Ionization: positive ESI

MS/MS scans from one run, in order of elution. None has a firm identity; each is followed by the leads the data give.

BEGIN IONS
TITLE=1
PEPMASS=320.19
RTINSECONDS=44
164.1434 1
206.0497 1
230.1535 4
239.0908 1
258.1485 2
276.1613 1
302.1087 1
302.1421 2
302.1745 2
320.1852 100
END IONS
Probably not a sample metabolite as such: calcium adduct ion, CaC14H33N2OCl+. Confidence 0.55.

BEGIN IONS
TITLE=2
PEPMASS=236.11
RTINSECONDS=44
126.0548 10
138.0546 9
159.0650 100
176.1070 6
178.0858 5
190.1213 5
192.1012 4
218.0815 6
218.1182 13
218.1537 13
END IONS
Not annotated.

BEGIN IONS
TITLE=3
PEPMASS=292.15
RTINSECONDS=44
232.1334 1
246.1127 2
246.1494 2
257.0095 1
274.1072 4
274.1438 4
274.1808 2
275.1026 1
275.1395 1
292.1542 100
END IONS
No annotation.

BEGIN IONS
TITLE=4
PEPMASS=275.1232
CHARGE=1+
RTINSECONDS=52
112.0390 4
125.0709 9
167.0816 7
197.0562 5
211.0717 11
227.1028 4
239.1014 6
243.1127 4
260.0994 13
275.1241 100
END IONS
By mass alone: 167.0816 C8H11N2O2+, 125.0709 C6H9N2O+, 112.0390 C5H6NO2+.

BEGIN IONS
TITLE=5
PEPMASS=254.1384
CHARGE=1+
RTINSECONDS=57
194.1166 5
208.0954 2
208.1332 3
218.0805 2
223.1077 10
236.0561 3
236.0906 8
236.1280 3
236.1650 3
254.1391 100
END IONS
Not annotated.

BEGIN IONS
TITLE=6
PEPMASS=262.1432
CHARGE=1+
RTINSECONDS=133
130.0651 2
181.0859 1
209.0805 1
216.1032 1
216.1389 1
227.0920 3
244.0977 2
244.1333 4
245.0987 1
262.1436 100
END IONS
By mass alone: 130.0651 C9H8N+. Commonly read as 130.0651 (indole methylene), though other structures fit.

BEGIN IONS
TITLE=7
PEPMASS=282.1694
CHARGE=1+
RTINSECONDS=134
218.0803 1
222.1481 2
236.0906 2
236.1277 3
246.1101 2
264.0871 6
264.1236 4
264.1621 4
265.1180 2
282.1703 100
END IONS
Unknown.

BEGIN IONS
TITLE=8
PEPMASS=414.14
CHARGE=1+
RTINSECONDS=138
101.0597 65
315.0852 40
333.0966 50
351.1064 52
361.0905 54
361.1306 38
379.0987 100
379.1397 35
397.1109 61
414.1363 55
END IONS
By mass alone: 101.0597 C5H9O2+.
